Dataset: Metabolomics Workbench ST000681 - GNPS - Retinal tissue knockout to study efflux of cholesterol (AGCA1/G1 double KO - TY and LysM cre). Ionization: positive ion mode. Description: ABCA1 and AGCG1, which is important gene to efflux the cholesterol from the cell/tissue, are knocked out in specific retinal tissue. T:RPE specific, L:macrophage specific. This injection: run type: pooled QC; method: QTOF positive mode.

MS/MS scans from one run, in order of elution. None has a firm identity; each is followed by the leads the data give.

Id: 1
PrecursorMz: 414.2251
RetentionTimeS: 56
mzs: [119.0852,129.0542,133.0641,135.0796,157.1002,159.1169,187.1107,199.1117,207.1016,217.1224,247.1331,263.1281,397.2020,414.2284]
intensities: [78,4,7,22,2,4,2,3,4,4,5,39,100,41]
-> C24H32NO5+; most likely C24H28O5 as [M+NH4]+. No structure assigned. Estimated probability 0.88.
Peak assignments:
- 414.2284 C24H32NO5+ precursor
- 397.2020 C24H29O5+ (loss of NH3)
- 263.1281 C15H19O4+
- 247.1331 C15H19O3+
- 217.1224 C14H17O2+
- 135.0796 C9H11O+
- 133.0641 C9H9O+
- 129.0542 C6H9O3+
- 119.0852 C9H11+

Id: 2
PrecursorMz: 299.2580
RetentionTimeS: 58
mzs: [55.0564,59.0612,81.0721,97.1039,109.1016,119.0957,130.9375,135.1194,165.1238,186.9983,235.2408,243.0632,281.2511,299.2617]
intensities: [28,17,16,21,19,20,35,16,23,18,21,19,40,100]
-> Mass differences fit CH2O2 + H2O to 235.2408. Small ions: 109.1016 C8H13+, 59.0612 C2H7N2+. No formula scored well. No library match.

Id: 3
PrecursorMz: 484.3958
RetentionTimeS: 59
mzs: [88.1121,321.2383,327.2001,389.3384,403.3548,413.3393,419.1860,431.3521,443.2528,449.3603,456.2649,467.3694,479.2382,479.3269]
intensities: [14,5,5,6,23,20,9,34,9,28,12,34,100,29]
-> Mass differences fit NH3 to 467.3694. Small ions: 88.1121 C5H14N+. No formula scored well. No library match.

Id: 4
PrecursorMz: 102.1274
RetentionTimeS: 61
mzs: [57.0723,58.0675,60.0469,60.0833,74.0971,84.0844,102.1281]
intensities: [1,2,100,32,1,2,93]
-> Ion formula probably C6H16N+.

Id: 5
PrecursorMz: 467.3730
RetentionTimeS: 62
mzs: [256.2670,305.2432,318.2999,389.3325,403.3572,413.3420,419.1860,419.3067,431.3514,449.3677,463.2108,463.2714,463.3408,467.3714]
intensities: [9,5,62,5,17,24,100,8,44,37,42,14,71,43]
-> Ion formula probably C28H51O5+. Much of the strong signal is not assigned to this ion.

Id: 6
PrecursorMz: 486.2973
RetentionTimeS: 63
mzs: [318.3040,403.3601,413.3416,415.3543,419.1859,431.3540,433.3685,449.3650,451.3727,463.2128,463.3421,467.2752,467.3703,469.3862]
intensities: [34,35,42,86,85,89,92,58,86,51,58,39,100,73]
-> No formula scored well. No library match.

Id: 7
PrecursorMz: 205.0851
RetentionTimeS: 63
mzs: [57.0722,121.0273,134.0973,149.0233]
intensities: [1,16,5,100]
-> Ion formula probably C12H13O3+. Estimated probability 0.52.
Peak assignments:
- 149.0233 C8H5O3+ (loss of C4H8)
Candidates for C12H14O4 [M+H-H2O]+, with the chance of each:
- Diethyl phthalate, CCOC(=O)c1ccccc1C(=O)OCC 17%
- other 83%

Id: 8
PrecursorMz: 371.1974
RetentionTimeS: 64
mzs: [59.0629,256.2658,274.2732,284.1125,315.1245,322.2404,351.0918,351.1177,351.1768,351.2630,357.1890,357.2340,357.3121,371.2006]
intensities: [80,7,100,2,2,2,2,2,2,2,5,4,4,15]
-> The ion is C21H27N2O4+. Another ion of the same compound would help confirm this. Much of the strong signal is not assigned to this ion.
